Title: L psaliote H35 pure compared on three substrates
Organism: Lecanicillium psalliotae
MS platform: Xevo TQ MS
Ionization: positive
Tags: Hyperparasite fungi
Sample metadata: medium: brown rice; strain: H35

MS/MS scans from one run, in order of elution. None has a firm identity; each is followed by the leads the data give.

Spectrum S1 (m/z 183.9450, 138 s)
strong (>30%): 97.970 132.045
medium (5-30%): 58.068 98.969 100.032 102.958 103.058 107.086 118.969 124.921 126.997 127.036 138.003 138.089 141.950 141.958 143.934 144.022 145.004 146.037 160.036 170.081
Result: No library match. No confident formula.

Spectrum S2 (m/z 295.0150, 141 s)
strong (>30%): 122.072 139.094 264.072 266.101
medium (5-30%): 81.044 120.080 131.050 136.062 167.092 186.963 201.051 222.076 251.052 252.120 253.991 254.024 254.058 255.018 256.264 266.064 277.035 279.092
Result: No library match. No confident formula.

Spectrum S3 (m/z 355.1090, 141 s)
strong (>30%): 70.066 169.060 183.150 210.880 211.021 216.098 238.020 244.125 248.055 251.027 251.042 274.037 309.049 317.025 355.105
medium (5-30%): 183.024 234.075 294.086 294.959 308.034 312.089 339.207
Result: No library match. No confident formula. Fragments with one fitting formula: 169.060 C7H9N2O3+, 70.066 C4H8N+. Often a marker: 70.066 (proline immonium); isomers are possible.

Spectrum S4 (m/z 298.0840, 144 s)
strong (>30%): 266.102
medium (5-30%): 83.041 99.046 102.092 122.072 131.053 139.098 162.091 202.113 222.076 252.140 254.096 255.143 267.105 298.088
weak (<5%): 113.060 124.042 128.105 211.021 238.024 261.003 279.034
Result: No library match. No confident formula. Fragments with one fitting formula: 102.092 C5H12NO+.

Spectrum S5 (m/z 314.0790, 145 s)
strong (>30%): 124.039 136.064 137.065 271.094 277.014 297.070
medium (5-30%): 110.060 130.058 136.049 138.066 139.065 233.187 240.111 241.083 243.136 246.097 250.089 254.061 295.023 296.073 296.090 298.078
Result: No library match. No confident formula. Fragments with one fitting formula: 110.060 C6H8NO+.

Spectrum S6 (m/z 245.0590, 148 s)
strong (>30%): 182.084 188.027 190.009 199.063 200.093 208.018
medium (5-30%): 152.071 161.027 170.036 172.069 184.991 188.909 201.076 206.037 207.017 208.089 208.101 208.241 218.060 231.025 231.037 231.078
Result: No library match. No confident formula. Fragments with one fitting formula: 152.071 C8H10NO2+.

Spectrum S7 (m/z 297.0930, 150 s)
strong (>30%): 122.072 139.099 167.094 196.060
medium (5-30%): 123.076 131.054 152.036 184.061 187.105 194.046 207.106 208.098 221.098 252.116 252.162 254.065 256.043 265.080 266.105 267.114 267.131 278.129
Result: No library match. No confident formula.

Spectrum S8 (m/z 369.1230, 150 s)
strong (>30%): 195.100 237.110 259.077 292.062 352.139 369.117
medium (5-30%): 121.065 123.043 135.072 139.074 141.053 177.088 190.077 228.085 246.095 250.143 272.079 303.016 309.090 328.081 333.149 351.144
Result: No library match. No confident formula. Fragments with one fitting formula: 121.065 C8H9O+.
